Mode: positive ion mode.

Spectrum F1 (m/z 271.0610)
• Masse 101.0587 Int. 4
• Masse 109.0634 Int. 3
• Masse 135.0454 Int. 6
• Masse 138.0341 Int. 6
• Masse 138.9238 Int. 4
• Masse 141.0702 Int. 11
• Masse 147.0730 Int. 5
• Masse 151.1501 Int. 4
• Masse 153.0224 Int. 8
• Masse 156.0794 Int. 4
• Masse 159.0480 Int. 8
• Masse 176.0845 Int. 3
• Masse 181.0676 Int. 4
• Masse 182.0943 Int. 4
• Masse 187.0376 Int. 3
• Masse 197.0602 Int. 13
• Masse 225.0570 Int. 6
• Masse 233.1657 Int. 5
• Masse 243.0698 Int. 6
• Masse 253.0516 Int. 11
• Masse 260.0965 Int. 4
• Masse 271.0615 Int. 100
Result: Neutral losses: C2H2O3 to 197.0602. Ion formula probably C15H11O5+. RT 3.0 min.

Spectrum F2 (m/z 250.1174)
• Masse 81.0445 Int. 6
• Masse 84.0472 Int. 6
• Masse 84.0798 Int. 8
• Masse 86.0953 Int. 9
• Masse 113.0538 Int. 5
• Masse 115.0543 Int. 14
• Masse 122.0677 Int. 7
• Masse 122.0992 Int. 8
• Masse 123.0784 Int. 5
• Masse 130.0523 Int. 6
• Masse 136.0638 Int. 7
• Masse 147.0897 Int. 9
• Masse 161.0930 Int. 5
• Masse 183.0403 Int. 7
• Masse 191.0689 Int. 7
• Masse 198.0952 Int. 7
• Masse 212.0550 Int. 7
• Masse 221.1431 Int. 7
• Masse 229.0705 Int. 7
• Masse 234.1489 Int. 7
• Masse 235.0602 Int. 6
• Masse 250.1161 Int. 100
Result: Ion formula probably C10H17N3NaO3+. Another ion of the same compound would help confirm this. RT 0.7 min.

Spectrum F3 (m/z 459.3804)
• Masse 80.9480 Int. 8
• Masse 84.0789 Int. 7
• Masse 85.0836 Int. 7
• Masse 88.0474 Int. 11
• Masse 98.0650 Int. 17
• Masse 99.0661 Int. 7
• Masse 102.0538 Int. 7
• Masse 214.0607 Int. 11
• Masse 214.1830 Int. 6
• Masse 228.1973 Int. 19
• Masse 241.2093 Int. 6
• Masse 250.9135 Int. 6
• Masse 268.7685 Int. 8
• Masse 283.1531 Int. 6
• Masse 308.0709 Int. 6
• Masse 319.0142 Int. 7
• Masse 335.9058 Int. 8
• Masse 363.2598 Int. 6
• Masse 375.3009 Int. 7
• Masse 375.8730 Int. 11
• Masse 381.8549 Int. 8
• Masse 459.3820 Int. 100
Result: Fragments with one fitting formula: 102.0538 C4H8NO2+. RT 4.8 min.

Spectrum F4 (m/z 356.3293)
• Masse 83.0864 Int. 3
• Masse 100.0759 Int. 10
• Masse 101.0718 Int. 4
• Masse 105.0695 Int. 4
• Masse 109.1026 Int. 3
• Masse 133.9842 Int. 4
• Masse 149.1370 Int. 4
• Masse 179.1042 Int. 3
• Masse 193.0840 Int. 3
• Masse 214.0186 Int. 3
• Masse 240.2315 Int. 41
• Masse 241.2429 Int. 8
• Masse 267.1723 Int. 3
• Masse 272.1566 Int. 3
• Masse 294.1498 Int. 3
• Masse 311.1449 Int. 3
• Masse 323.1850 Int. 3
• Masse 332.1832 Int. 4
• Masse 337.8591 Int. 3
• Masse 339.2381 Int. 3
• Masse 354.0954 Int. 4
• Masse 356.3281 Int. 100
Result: Fragments with one fitting formula: 105.0695 C8H9+, 101.0718 C4H9N2O+, 83.0864 C6H11+. RT 3.3 min.

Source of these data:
Study organism: Homo sapiens
Mass spectrometer: maXis
Study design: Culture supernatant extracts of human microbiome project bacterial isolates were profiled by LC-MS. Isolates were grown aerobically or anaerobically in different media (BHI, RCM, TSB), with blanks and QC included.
Medium: tryptic soy broth
Method: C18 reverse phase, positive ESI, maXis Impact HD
Setting: anaerobic
Strain: Coprobacillus sp. 8 2 54BFAA
Material: culture supernatant
Extract: SPE, 100% methanol elution
Project: HMP cultures full set
